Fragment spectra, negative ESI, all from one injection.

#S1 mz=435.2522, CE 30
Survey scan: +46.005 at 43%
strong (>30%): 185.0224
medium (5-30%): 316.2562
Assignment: Tentatively the lipid LPA 18:1 (C21H41O7P, [M-H]-). A better scan would help confirm this. (p = 0.52). Elutes at 511 s.
Fragment ions: 185.0224 = C4H10O6P-

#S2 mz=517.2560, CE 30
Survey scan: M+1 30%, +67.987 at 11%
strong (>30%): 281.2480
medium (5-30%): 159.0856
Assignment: Ion C23H43NaO9P-, likely [M-H+HCOONa]- of C22H43O7P; structure open. Another ion of the same compound would help confirm this. (p = 0.93). Elutes at 514 s.
Fragment ions: 281.2480 = C18H33O2-

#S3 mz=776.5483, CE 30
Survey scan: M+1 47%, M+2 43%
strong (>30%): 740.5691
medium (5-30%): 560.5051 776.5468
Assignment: Tentatively the lipid HexCer 36:2;O3 (C42H79NO9, [M+Cl]-). (p = 0.57). Elutes at 515 s.
Fragment ions: 560.5051 = C36H66NO3-; 740.5691 = C42H78NO9- (loss of HCl); 776.5468 = C42H79ClNO9- (precursor)

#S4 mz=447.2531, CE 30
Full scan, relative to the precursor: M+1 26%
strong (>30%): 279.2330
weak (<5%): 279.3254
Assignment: Best ion formula, uncertain: C22H40O7P-. (p = 0.54). Elutes at 517 s.
Fragment ions: 279.2330 = C18H31O2- (loss of C4H9O5P)
Chance of each structure for C22H41O7P [M-H]-: CCCCCC=CCC=CCCCCCCCC(=O)OCC(O)COP(=O)(O)OC, p=0.37; other, p=0.63

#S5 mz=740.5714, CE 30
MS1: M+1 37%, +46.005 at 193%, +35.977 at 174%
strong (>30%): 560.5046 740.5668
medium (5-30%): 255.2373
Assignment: [M-H]- of HexCer 36:2;O3, C42H79NO9. A better scan would help confirm this. (p = 0.91). Elutes at 517 s.
Fragment ions: 560.5046 = C36H66NO3- (loss of C6H12O6); 740.5668 = C42H78NO9- (precursor)

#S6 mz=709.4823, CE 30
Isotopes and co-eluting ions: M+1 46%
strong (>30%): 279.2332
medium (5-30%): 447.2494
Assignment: Ion C40H70O8P-, likely [M-H]- of C40H71O8P; structure open. Likely class: Glycerophospholipids. (p = 0.98). Elutes at 519 s.
Fragment ions: 279.2332 = C18H31O2-; 447.2494 = C22H40O7P-
Chance of each structure for C40H71O8P [M-H]-: CCC=CCC=CCC=CCCCCCCCC(=O)OC(COC(=O)CCCCCCCC=CCCCCCCCC)COP(=O)(O)OC, p=0.25; CCC=CCC=CCC=CCCCCCCCCCC(=O)OC(COC(=O)CCCCCCCC=CCCCCCC)COP(=O)(O)OC, p=0.07; CCCCC=CCC=CCCCCCCCC(=O)OCC(COP(=O)(O)OCC)OC(=O)CCCCCCCC=CCC=CCCCCC, p=0.06; CCCC=CCC=CCCCCCCCC(=O)OCC(COP(=O)(O)OCCC)OC(=O)CCCCCCCC=CCC=CCCCCC, p=0.04; other, p=0.58

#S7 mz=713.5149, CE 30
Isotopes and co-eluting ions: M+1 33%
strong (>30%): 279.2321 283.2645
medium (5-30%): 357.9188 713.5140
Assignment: Tentatively CCCCCC=CCC=CCCCCCCCC(=O)OC(COC(=O)CCCCCCCCCCCCCCCCC)COP(=O)(O)OC or a related isomer (C40H75O8P, [M-H]-). (p = 0.51). Elutes at 522 s.
Fragment ions: 279.2321 = C18H31O2-; 283.2645 = C18H35O2-; 713.5140 = C40H74O8P- (precursor)
Chance of each structure for C40H75O8P [M-H]-: CCCCCC=CCC=CCCCCCCCC(=O)OC(COC(=O)CCCCCCCCCCCCCCCCC)COP(=O)(O)OC, p=0.51; CCCCC=CCC=CCCCCCCCC(=O)OC(COC(=O)CCCCCCCCCCCCCCCCC)COP(=O)(O)OCC, p=0.03; CCCCCC=CCC=CCCCCCCCC(=O)OC(COC(=O)CCCCCCCCCCCCCCC)COP(=O)(O)OCCC, p=0.03; other, p=0.43

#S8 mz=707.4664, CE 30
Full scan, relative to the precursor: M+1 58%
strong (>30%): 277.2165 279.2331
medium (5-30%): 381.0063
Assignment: [M-H]- of C40H69O8P; probably CCC=CCC=CCC=CCCCCCCCC(=O)OC(COC(=O)CCCCCCCC=CCC=CCCCCC)COP(=O)(O)OC or a near isomer. (p = 0.81). Elutes at 522 s.
Fragment ions: 277.2165 = C18H29O2-; 279.2331 = C18H31O2-
Chance of each structure for C40H69O8P [M-H]-: CCC=CCC=CCC=CCCCCCCCC(=O)OC(COC(=O)CCCCCCCC=CCC=CCCCCC)COP(=O)(O)OC, p=0.29; CCC=CCC=CCC=CCCCCCCCC(=O)OC(COC(=O)CCCCCCCC=CCC=CCCCC)COP(=O)(O)OCC, p=0.04; other, p=0.67

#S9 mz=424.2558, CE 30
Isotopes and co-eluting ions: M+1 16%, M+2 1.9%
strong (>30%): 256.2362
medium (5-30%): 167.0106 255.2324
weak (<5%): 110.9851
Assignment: Best ion formula, uncertain: C20H40O7P-. The selected precursor is its M+1 isotope peak. Elutes at 523 s.

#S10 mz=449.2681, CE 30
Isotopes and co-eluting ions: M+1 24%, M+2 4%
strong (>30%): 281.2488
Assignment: Tentatively CCCCCCCCC=CCCCCCCCC(=O)OCC(O)COP(=O)(O)OC or a related isomer (C22H43O7P, [M-H]-). (p = 0.51). Elutes at 523 s.
Fragment ions: 281.2488 = C18H33O2- (loss of C4H9O5P)
Chance of each structure for C22H43O7P [M-H]-: CCCCCCCCC=CCCCCCCCC(=O)OCC(O)COP(=O)(O)OC, p=0.34; CCCCCCCCC=CCCCCCCCC(=O)OC(CO)COP(=O)(O)OC, p=0.19; (2-methoxy-3-phosphonooxypropyl) (Z)-octadec-9-enoate, CCCCCCCCC=CCCCCCCCC(=O)OCC(COP(=O)(O)O)OC, p=0.04; other, p=0.43

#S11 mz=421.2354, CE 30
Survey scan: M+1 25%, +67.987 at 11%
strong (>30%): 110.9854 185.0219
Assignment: Ion C20H38O7P-, likely [M-H]- of C20H39O7P; structure open. (p = 0.83). Elutes at 525 s.
Fragment ions: 110.9854 = CH4O4P-; 185.0219 = C4H10O6P-
Chance of each structure for C20H39O7P [M-H]-: CCCCCCC=CCCCCCCCC(=O)OCC(O)COP(=O)(O)OC (in silico), p=0.14; other, p=0.86

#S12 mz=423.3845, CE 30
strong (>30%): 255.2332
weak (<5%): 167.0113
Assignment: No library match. Candidate ion formulas, none certain: C27H51O3- (59% of fragment height). Top candidate: [M-H]- of C27H52O3. The spectrum may be mixed. Elutes at 526 s.

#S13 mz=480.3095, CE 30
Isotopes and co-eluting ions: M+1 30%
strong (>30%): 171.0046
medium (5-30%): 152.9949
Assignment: Ion formula C23H47NO7P-; adduct and structure open. A better scan would help confirm this. Some main peaks are unassigned, so the spectrum may be mixed. Elutes at 528 s.

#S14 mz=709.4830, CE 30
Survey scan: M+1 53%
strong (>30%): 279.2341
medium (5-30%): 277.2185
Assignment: Ion formula C40H70O8P-; adduct and structure open. A better scan would help confirm this. Elutes at 530 s.

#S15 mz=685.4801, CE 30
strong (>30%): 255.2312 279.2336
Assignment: Ion C38H70O8P-, likely [M-H]- of C38H71O8P; structure open. (p = 0.98). Elutes at 531 s.
Fragment ions: 279.2336 = C18H31O2-
Chance of each structure for C38H71O8P [M-H]-: CCCCCC=CCC=CCCCCCCCC(=O)OC(COC(=O)CCCCCCCCCCCCCCC)COP(=O)(O)OC, p=0.30; CCCCCC=CCC=CCCCCCCCC(=O)OCC(COP(=O)(O)OC)OC(=O)CCCCCCCCCCCCCCC (in silico), p=0.04; other, p=0.66

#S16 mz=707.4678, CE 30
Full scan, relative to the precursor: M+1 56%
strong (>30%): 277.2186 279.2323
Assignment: Best ion formula, uncertain: C40H68O8P-. A better scan would help confirm this. Elutes at 533 s.

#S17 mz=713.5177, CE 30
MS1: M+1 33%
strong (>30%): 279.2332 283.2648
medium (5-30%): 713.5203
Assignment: Tentatively CCCCCC=CCC=CCCCCCCCC(=O)OC(COC(=O)CCCCCCCCCCCCCCCCC)COP(=O)(O)OC or a related isomer (C40H75O8P, [M-H]-). Likely class: Glycerophospholipids. A better scan would help confirm this. (p = 0.55). Elutes at 534 s.
Fragment ions: 279.2332 = C18H31O2-; 283.2648 = C18H35O2-; 713.5203 = C40H74O8P- (precursor)
Chance of each structure for C40H75O8P [M-H]-: CCCCCC=CCC=CCCCCCCCC(=O)OC(COC(=O)CCCCCCCCCCCCCCCCC)COP(=O)(O)OC, p=0.55; CCCCCC=CCC=CCCCCCCCC(=O)OC(COC(=O)CCCCCCCCCCCCCCCC)COP(=O)(O)OCC, p=0.04; CCCCCC=CCC=CCCCCCCCC(=O)OC(COC(=O)CCCCCCCCCCCCCCC)COP(=O)(O)OCCC, p=0.03; other, p=0.38

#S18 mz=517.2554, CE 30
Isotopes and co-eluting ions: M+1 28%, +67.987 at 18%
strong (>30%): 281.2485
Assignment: Ion C23H43NaO9P-, likely [M-H+HCOONa]- of C22H43O7P; structure open. Another ion of the same compound would help confirm this. (p = 0.78). Elutes at 535 s.
Fragment ions: 281.2485 = C18H33O2-

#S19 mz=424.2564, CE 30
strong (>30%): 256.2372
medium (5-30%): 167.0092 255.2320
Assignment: Ion formula C20H40O7P-; adduct and structure open. The selected precursor is its M+1 isotope peak. Elutes at 535 s.

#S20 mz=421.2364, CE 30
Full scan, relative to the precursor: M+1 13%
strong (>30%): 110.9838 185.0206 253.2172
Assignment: Best ion formula, uncertain: C20H38O7P-. A better scan would help confirm this. Elutes at 537 s.

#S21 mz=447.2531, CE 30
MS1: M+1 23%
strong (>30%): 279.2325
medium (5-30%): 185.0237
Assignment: Tentatively CCCCCC=CCC=CCCCCCCCC(=O)OCC(O)COP(=O)(O)OC or a related isomer (C22H41O7P, [M-H]-). Likely class: Glycerophospholipids. (p = 0.56). Elutes at 537 s.
Fragment ions: 279.2325 = C18H31O2- (loss of C4H9O5P)
Chance of each structure for C22H41O7P [M-H]-: CCCCCC=CCC=CCCCCCCCC(=O)OCC(O)COP(=O)(O)OC, p=0.56; CCCCCC=CCC=CCCCCCCCC(=O)OC(CO)COP(=O)(O)OC (in silico), p=0.06; other, p=0.38

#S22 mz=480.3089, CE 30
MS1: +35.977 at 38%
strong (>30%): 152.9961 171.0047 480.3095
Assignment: Ion formula C23H47NO7P-; adduct and structure open. A better scan would help confirm this. Elutes at 538 s.

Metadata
Sample origin: Ipomoea batatas
MS platform: Shimadzu LCMS-9030
Sample metadata: method: reversed-phase C18, negative mode, Shimadzu LCMS-9030 qTOF; strain: Blesbok; material: leaves; extract: 80% methanol; sample source: leaves Biological Replication
Study: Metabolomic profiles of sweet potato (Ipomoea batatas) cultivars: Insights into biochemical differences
